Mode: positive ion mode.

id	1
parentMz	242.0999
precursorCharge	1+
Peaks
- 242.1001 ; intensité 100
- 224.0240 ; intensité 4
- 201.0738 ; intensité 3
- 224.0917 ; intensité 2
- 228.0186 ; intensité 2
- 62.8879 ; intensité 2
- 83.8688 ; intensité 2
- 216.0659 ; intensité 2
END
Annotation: Ion formula C9H17NNaO5+; adduct and structure open. Another ion of the same compound would help confirm this. tR 5.4 min.

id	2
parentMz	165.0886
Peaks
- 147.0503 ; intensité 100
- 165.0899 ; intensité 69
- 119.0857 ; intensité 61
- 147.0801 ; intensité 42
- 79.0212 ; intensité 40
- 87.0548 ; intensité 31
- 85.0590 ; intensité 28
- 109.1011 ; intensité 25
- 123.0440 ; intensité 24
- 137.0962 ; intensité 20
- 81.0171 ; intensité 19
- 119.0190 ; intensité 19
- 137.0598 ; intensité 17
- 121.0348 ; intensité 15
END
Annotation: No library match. Formula: undetermined. Small ions: 109.1011 C8H13+. tR 5.4 min.

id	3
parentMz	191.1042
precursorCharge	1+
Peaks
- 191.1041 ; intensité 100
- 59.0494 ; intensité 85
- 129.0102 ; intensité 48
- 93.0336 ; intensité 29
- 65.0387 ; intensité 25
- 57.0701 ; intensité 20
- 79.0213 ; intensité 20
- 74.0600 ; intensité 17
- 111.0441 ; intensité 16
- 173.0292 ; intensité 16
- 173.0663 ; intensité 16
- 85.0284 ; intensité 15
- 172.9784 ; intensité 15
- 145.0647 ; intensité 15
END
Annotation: Ion formula probably C10H16NaO2+. Confidence 0.89. tR 5.5 min.
Assigned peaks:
- 57.0701 = C4H9+
- 59.0494 = C3H7O+
- 65.0387 = C5H5+
- 85.0284 = C4H5O2+
- 93.0336 = C6H5O+
- 111.0441 = C6H7O2+
- 191.1041 = C10H16NaO2+ (precursor)

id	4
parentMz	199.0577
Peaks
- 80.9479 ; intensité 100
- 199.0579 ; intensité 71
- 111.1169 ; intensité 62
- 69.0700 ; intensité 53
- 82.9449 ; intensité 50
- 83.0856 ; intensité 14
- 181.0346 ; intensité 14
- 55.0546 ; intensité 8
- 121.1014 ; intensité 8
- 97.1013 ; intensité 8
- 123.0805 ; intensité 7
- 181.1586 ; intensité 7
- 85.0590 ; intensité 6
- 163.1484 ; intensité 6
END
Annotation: Ion formula probably C7H12NaO5+. Some main peaks are unassigned, so the spectrum may be mixed. tR 5.4 min.

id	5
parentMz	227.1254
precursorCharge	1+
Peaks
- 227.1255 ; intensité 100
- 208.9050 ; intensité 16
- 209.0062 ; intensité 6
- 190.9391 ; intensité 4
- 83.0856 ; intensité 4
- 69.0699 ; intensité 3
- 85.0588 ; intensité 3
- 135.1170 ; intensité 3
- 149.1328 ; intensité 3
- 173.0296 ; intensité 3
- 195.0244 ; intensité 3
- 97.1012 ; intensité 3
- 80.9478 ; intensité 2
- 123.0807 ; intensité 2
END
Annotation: Ion formula probably C10H20NaO4+. tR 5.4 min.

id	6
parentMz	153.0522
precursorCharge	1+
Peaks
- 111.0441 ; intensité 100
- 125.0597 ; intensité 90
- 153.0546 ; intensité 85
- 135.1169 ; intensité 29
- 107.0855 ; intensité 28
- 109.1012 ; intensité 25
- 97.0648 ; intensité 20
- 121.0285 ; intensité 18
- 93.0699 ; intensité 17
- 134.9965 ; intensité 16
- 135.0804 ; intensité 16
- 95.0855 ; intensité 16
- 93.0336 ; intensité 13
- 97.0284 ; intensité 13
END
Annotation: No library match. Formula: undetermined. Small ions: 111.0441 C6H7O2+, 97.0648 C6H9O+, 97.0284 C5H5O2+. tR 5.5 min.

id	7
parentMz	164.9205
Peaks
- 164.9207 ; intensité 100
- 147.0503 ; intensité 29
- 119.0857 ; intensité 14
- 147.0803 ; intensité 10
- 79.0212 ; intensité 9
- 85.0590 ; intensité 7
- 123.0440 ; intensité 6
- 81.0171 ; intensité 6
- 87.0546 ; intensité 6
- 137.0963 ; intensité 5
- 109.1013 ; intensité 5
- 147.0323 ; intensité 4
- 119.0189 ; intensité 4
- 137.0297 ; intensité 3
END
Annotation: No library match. Formula: undetermined. tR 5.4 min.

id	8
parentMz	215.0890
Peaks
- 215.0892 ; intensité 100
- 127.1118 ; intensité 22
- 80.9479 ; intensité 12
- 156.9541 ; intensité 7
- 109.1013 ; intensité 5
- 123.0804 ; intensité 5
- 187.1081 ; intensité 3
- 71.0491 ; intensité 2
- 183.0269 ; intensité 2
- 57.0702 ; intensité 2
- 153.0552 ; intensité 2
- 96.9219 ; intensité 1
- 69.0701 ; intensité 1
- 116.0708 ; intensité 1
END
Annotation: Ion formula probably C8H16NaO5+. This spectrum alone may not be enough to confirm it. Confidence 0.74. tR 5.4 min.
Assigned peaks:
- 57.0702 = C4H9+
- 69.0701 = C5H9+
- 71.0491 = C4H7O+
- 123.0804 = C8H11O+
- 215.0892 = C8H16NaO5+ (precursor)

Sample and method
Listed for the study as a whole: Synechococcus, environmental samples
Mass spectrometer: Q Exactive HF
Preparation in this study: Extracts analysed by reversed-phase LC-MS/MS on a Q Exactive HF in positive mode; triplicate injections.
Method: positive mode LC-MS/MS, Q Exactive HF
Project: DOM Interlab-LCMS 2021 - Lab24
Tags: InterLab Study, DOM
